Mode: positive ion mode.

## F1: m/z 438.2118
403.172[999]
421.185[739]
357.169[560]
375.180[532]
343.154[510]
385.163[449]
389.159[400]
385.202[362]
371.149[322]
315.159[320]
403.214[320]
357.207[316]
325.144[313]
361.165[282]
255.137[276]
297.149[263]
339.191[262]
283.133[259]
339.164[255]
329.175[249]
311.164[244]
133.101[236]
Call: Ion C22H32NO8+, likely [M+NH4]+ of C22H28O8; structure open. RT = 419 s.
Peak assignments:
421.185 C22H29O8+ (NH3 lost)
389.159 C21H25O7+ (CH7NO lost)
375.180 C21H27O6+ (CH5NO2 lost)
371.149 C21H23O6+ (CH9NO2 lost)
361.165 C20H25O6+ (C2H7NO2 lost)
357.169 C21H25O5+ (CH7NO3 lost)
343.154 C20H23O5+ (C2H9NO3 lost)
329.175 C20H25O4+ (C2H7NO4 lost)
325.144 C20H21O4+ (C2H11NO4 lost)
315.159 C19H23O4+ (C3H9NO4 lost)
311.164 C20H23O3+ (C2H9NO5 lost)
297.149 C19H21O3+ (C3H11NO5 lost)
255.137 C17H19O2+ (C5H13NO6 lost)
133.101 C10H13+

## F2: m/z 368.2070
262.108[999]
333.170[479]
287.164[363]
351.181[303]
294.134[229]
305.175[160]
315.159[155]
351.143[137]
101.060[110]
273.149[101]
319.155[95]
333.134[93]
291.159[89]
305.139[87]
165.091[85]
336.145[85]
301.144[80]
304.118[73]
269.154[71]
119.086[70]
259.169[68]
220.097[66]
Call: Composition C19H30NO6+; not identified further. RT = 417 s.
Peak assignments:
351.181 C19H27O6+ (NH3 lost)
333.170 C19H25O5+ (H2O + NH3 lost)
319.155 C18H23O5+ (CH7NO lost)
315.159 C19H23O4+ (2 H2O + NH3 lost)
305.175 C18H25O4+ (CH5NO2 lost)
305.139 C17H21O5+ (C2H9NO lost)
301.144 C18H21O4+ (CH9NO2 lost)
294.134 C15H20NO5+ (C4H10O lost)
291.159 C17H23O4+ (C2H7NO2 lost)
287.164 C18H23O3+ (CH7NO3 lost)
273.149 C17H21O3+ (C2H9NO3 lost)
269.154 C18H21O2+ (CH9NO4 lost)
259.169 C17H23O2+ (C2H7NO4 lost)
220.097 C12H14NO3+ (C7H16O3 lost)
165.091 C10H13O2+
119.086 C9H11+
101.060 C5H9O2+

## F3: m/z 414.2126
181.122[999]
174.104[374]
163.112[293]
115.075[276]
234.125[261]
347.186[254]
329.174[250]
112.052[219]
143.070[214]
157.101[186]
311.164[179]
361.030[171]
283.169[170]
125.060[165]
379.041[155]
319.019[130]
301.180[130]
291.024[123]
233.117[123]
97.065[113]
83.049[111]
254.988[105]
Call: Ion C20H32NO8+, likely [M+NH4]+ of C20H28O8; structure open. A better scan would help confirm this. RT = 451 s.
Peak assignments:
301.180 C19H25O3+ (CH7NO5 lost)
283.169 C19H23O2+ (CH9NO6 lost)
234.125 C14H18O3+•
233.117 C14H17O3+ (C6H15NO5 lost)
181.122 C11H17O2+
174.104 C12H14O+•
163.112 C11H15O+
157.101 C12H13+
143.070 C7H11O3+
125.060 C7H9O2+
115.075 C6H11O2+
97.065 C6H9O+
83.049 C5H7O+

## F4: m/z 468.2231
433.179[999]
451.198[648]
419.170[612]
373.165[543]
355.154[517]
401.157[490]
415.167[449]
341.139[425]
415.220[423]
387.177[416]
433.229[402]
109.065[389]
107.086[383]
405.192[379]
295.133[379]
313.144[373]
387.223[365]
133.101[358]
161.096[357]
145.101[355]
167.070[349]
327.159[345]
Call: Composition C23H34NO9+; not identified further. RT = 435 s.
Peak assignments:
451.198 C23H31O9+ (NH3 lost)
419.170 C22H27O8+ (CH7NO lost)
415.220 C20H33NO8+•
405.192 C22H29O7+ (CH5NO2 lost)
373.165 C21H25O6+ (C2H9NO3 lost)
355.154 C21H23O5+ (C2H11NO4 lost)
341.139 C20H21O5+ (C3H13NO4 lost)
327.159 C20H23O4+ (C3H11NO5 lost)
167.070 C9H11O3+
161.096 C11H13O+
145.101 C11H13+
133.101 C10H13+
109.065 C7H9O+
107.086 C8H11+

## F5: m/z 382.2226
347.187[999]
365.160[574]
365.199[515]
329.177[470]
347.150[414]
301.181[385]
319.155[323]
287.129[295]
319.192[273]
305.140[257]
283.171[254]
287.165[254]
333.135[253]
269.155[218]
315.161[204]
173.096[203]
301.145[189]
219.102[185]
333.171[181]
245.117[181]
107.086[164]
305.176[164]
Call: Ion C20H32NO6+, likely [M+NH4]+ of C20H28O6; structure open. RT = 444 s

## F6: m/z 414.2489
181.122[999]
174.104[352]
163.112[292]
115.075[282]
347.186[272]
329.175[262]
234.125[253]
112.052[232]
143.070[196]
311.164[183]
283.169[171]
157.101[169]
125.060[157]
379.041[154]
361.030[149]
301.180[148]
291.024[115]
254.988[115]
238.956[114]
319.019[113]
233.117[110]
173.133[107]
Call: Ion C21H36NO7+, likely [M+NH4]+ of C21H32O7; structure open. RT = 451 s.
Peak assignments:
347.186 C20H27O5+ (CH9NO2 lost)
329.175 C20H25O4+ (CH11NO3 lost)
311.164 C20H23O3+ (CH13NO4 lost)
301.180 C19H25O3+ (C2H11NO4 lost)
283.169 C19H23O2+ (C2H13NO5 lost)
234.125 C14H18O3+•
181.122 C11H17O2+
174.104 C12H14O+•
173.133 C13H17+
163.112 C11H15O+
157.101 C12H13+
143.070 C7H11O3+
125.060 C7H9O2+
115.075 C6H11O2+

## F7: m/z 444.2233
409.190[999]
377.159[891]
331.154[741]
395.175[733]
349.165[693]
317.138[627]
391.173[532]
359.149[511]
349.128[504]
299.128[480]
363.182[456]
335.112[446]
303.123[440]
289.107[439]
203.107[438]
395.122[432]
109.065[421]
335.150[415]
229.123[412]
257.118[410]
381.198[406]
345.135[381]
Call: Ion C21H34NO9+, likely [M+NH4]+ of C21H30O9; structure open. RT = 418 s.
Peak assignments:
377.159 C20H25O7+ (CH9NO2 lost)
359.149 C20H23O6+ (CH11NO3 lost)
349.165 C19H25O6+ (C2H9NO3 lost)
349.128 C18H21O7+ (C3H13NO2 lost)
345.135 C19H21O6+ (C2H13NO3 lost)
335.150 C18H23O6+ (C3H11NO3 lost)
331.154 C19H23O5+ (C2H11NO4 lost)
317.138 C18H21O5+ (C3H13NO4 lost)
299.128 C18H19O4+ (C3H15NO5 lost)
229.123 C15H17O2+
203.107 C13H15O2+
109.065 C7H9O+

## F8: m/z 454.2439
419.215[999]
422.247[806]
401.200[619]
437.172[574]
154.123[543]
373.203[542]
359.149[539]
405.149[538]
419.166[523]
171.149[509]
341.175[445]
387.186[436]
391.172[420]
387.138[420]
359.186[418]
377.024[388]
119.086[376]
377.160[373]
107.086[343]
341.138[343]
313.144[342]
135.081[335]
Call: Composition C23H36NO8+; not identified further. RT = 433 s

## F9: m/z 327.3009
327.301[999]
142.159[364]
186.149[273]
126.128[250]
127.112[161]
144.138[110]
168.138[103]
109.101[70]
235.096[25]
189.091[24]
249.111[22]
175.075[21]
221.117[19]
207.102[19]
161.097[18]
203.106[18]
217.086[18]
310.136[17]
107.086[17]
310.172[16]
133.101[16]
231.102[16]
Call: Best ion formula, uncertain: C19H39N2O2+. RT = 413 s.
Peak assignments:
327.301 C19H39N2O2+ (precursor)
186.149 C10H20NO2+ (C9H19N lost)
168.138 C10H18NO+ (C9H21NO lost)
161.097 C11H13O+ (C8H26N2O lost)
144.138 C8H18NO+ (C11H21NO lost)
142.159 C9H20N+ (C10H19NO2 lost)
133.101 C10H13+ (C9H26N2O2 lost)
127.112 C8H15O+
126.128 C8H16N+
109.101 C8H13+
107.086 C8H11+

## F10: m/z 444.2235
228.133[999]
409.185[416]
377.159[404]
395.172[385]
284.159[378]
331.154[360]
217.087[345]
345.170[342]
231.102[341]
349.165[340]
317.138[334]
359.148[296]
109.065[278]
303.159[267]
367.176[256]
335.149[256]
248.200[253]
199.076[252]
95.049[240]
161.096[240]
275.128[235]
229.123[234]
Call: Best ion formula, uncertain: C21H34NO9+. RT = 449 s.
Peak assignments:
409.185 C21H29O8+ (H2O + NH3 lost)
377.159 C20H25O7+ (CH9NO2 lost)
367.176 C19H27O7+ (C2H7NO2 lost)
359.148 C20H23O6+ (CH11NO3 lost)
349.165 C19H25O6+ (C2H9NO3 lost)
345.170 C20H25O5+ (CH9NO4 lost)
335.149 C18H23O6+ (C3H11NO3 lost)
331.154 C19H23O5+ (C2H11NO4 lost)
317.138 C18H21O5+ (C3H13NO4 lost)
303.159 C18H23O4+ (C3H11NO5 lost)
248.200 C16H26NO+ (C5H8O8 lost)
231.102 C14H15O3+
229.123 C15H17O2+
217.087 C13H13O3+
199.076 C13H11O2+
161.096 C11H13O+
109.065 C7H9O+
95.049 C6H7O+

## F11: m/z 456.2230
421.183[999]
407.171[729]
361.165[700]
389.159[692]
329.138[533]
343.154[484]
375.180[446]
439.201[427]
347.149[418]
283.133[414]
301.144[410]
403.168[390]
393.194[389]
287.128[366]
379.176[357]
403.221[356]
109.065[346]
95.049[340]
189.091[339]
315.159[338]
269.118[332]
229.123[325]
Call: Composition C22H34NO9+; not identified further. RT = 439 s.
Peak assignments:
407.171 C21H27O8+ (CH7NO lost)
403.221 C19H33NO8+•
389.159 C21H25O7+ (CH9NO2 lost)
379.176 C20H27O7+ (C2H7NO2 lost)
375.180 C21H27O6+ (CH7NO3 lost)
361.165 C20H25O6+ (C2H9NO3 lost)
347.149 C19H23O6+ (C3H11NO3 lost)
343.154 C20H23O5+ (C2H11NO4 lost)
329.138 C19H21O5+ (C3H13NO4 lost)
315.159 C19H23O4+ (C3H11NO5 lost)
229.123 C15H17O2+
189.091 C12H13O2+
109.065 C7H9O+
95.049 C6H7O+

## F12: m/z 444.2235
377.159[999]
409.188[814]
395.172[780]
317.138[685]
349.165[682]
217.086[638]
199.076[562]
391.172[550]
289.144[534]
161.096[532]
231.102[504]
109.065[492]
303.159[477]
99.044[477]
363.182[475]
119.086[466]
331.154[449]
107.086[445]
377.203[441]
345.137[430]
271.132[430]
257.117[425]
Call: Ion C21H34NO9+, likely [M+NH4]+ of C21H30O9; structure open. A better scan would help confirm this. RT = 439 s.
Peak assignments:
377.159 C20H25O7+ (CH9NO2 lost)
349.165 C19H25O6+ (C2H9NO3 lost)
331.154 C19H23O5+ (C2H11NO4 lost)
317.138 C18H21O5+ (C3H13NO4 lost)
303.159 C18H23O4+ (C3H11NO5 lost)
231.102 C14H15O3+
217.086 C13H13O3+
199.076 C13H11O2+
161.096 C11H13O+
119.086 C9H11+
109.065 C7H9O+
107.086 C8H11+
99.044 C5H7O2+

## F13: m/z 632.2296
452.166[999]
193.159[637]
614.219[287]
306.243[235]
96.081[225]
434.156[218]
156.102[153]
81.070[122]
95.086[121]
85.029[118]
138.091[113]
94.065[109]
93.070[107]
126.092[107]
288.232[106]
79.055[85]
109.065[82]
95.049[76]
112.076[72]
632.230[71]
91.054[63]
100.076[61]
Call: Neutral losses: H2O to 614.219, C6H12O6 to 452.166. Low-mass fragments fit 156.102 C8H14NO2+, 138.091 C8H12NO+, 126.092 C7H12NO+, 112.076 C6H10NO+, 109.065 C7H9O+, 100.076 C5H10NO+, 96.081 C6H10N+, 95.086 C7H11+, 95.049 C6H7O+, 94.065 C6H8N+, 93.070 C7H9+, 91.054 C7H7+, 85.029 C4H5O2+, 81.070 C6H9+, 79.055 C6H7+. Candidate ion formulas, none certain: C38H34NO8+ 0.34; C26H38N3O15+ 0.29. RT = 444 s

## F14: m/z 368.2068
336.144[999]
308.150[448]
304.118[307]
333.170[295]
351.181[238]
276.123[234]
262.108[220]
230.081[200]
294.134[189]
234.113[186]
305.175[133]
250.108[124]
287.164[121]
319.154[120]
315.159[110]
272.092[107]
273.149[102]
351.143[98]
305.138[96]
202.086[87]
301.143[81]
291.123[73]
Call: Composition C19H30NO6+; not identified further. Much of the strong signal is not assigned to this ion. RT = 443 s

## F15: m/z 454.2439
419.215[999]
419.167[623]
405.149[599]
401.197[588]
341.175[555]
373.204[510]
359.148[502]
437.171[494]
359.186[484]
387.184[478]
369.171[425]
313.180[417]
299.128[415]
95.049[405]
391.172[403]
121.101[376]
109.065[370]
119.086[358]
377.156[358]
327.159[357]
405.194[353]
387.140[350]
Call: Ion C23H36NO8+, likely [M+NH4]+ of C23H32O8; structure open. RT = 439 s.
Peak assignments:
401.197 C23H29O6+ (2 H2O + NH3 lost)
359.186 C21H27O5+ (C2H9NO3 lost)
359.148 C20H23O6+ (C3H13NO2 lost)
341.175 C21H25O4+ (C2H11NO4 lost)
327.159 C20H23O4+ (C3H13NO4 lost)
313.180 C20H25O3+ (C3H11NO5 lost)
121.101 C9H13+
119.086 C9H11+
109.065 C7H9O+
95.049 C6H7O+

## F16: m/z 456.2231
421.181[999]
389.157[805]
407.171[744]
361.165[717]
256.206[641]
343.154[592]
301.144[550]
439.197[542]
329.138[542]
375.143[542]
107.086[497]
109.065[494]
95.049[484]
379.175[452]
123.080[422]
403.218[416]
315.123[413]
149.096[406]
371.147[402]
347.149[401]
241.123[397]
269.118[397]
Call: Composition C22H34NO9+; not identified further. RT = 451 s.
Peak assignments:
439.197 C22H31O9+ (NH3 lost)
407.171 C21H27O8+ (CH7NO lost)
379.175 C20H27O7+ (C2H7NO2 lost)
375.143 C20H23O7+ (C2H11NO2 lost)
361.165 C20H25O6+ (C2H9NO3 lost)
347.149 C19H23O6+ (C3H11NO3 lost)
343.154 C20H23O5+ (C2H11NO4 lost)
329.138 C19H21O5+ (C3H13NO4 lost)
256.206 C18H26N+
241.123 C16H17O2+
149.096 C10H13O+
123.080 C8H11O+
109.065 C7H9O+
107.086 C8H11+
95.049 C6H7O+

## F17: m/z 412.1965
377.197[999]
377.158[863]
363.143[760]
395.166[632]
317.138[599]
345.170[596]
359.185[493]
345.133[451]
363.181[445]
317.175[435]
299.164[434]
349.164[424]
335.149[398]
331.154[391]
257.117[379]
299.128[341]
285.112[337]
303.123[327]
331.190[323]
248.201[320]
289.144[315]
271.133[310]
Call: Composition C20H30NO8+; not identified further. RT = 445 s.
Peak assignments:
363.143 C19H23O7+ (CH7NO lost)
349.164 C19H25O6+ (CH5NO2 lost)
345.133 C19H21O6+ (CH9NO2 lost)
335.149 C18H23O6+ (C2H7NO2 lost)
331.154 C19H23O5+ (CH7NO3 lost)
317.175 C19H25O4+ (CH5NO4 lost)
317.138 C18H21O5+ (C2H9NO3 lost)
303.123 C17H19O5+ (C3H11NO3 lost)
299.164 C19H23O3+ (CH7NO5 lost)
299.128 C18H19O4+ (C2H11NO4 lost)
289.144 C17H21O4+ (C3H9NO4 lost)
285.112 C17H17O4+ (C3H13NO4 lost)
271.133 C17H19O3+ (C3H11NO5 lost)
248.201 C16H26NO+ (C4H4O7 lost)

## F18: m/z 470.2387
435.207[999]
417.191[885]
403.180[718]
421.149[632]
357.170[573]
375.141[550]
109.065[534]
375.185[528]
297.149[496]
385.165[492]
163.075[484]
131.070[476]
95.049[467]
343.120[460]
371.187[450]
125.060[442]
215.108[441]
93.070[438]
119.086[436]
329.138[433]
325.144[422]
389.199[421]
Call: Ion C23H36NO9+, likely [M+NH4]+ of C23H32O9; structure open. RT = 425 s.
Peak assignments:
417.191 C23H29O7+ (2 H2O + NH3 lost)
385.165 C22H25O6+ (CH11NO3 lost)
357.170 C21H25O5+ (C2H11NO4 lost)
325.144 C20H21O4+ (C3H15NO5 lost)
215.108 C14H15O2+
163.075 C10H11O2+
131.070 C6H11O3+
125.060 C7H9O2+
119.086 C9H11+
109.065 C7H9O+
95.049 C6H7O+
93.070 C7H9+

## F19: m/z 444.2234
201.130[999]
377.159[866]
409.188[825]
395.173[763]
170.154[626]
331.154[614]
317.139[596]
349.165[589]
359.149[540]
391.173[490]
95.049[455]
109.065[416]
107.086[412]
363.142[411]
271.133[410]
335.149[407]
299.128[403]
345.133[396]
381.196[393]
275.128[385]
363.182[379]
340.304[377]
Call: Composition C21H34NO9+; not identified further. RT = 432 s.
Peak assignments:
377.159 C20H25O7+ (CH9NO2 lost)
359.149 C20H23O6+ (CH11NO3 lost)
349.165 C19H25O6+ (C2H9NO3 lost)
345.133 C19H21O6+ (C2H13NO3 lost)
335.149 C18H23O6+ (C3H11NO3 lost)
331.154 C19H23O5+ (C2H11NO4 lost)
317.139 C18H21O5+ (C3H13NO4 lost)
299.128 C18H19O4+ (C3H15NO5 lost)
170.154 C10H20NO+
109.065 C7H9O+
107.086 C8H11+
95.049 C6H7O+

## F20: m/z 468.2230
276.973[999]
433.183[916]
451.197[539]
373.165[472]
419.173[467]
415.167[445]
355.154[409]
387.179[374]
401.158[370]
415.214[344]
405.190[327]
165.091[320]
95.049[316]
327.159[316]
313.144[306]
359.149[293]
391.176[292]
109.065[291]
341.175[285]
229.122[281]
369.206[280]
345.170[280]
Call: Ion C23H34NO9+, likely [M+NH4]+ of C23H30O9; structure open. RT = 419 s.
Peak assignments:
451.197 C23H31O9+ (NH3 lost)
405.190 C22H29O7+ (CH5NO2 lost)
391.176 C21H27O7+ (C2H7NO2 lost)
373.165 C21H25O6+ (C2H9NO3 lost)
359.149 C20H23O6+ (C3H11NO3 lost)
355.154 C21H23O5+ (C2H11NO4 lost)
345.170 C20H25O5+ (C3H9NO4 lost)
341.175 C21H25O4+ (C2H9NO5 lost)
327.159 C20H23O4+ (C3H11NO5 lost)
229.122 C15H17O2+
165.091 C10H13O2+
109.065 C7H9O+
95.049 C6H7O+

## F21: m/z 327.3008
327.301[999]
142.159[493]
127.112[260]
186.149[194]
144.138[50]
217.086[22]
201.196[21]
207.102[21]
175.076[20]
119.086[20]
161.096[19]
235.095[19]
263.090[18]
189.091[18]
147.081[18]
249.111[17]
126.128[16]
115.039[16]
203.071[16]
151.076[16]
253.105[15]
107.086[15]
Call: Ion C19H39N2O2+, likely [M+H]+ of C19H38N2O2; structure open. Class: Carboxylic acids and derivatives. RT = 447 s.
Peak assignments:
327.301 C19H39N2O2+ (precursor)
201.196 C11H25N2O+ (C8H14O lost)
186.149 C10H20NO2+ (C9H19N lost)
144.138 C8H18NO+ (C11H21NO lost)
142.159 C9H20N+ (C10H19NO2 lost)
127.112 C8H15O+
119.086 C9H11+

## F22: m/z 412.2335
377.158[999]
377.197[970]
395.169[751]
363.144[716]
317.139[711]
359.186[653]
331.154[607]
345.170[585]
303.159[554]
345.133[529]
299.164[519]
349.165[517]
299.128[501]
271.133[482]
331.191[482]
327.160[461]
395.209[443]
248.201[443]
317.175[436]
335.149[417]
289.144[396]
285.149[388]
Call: Composition C21H34NO7+; not identified further. RT = 435 s.
Peak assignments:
377.197 C21H29O6+ (H2O + NH3 lost)
359.186 C21H27O5+ (2 H2O + NH3 lost)
349.165 C19H25O6+ (C2H9NO lost)
345.170 C20H25O5+ (CH9NO2 lost)
335.149 C18H23O6+ (C3H11NO lost)
331.191 C20H27O4+ (CH7NO3 lost)
331.154 C19H23O5+ (C2H11NO2 lost)
327.160 C20H23O4+ (CH11NO3 lost)
317.175 C19H25O4+ (C2H9NO3 lost)
317.139 C18H21O5+ (C3H13NO2 lost)
303.159 C18H23O4+ (C3H11NO3 lost)
299.164 C19H23O3+ (C2H11NO4 lost)
299.128 C18H19O4+ (C3H15NO3 lost)
285.149 C18H21O3+ (C3H13NO4 lost)
248.201 C16H26NO+ (C5H8O6 lost)

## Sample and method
Source given for the study: Ocean Environmental Samples
Mass spectrometer: Q Exactive
Run details: method: Q Exactive LC-MS
Project: 220420 PlumesBlooms EnvMetabOrbi
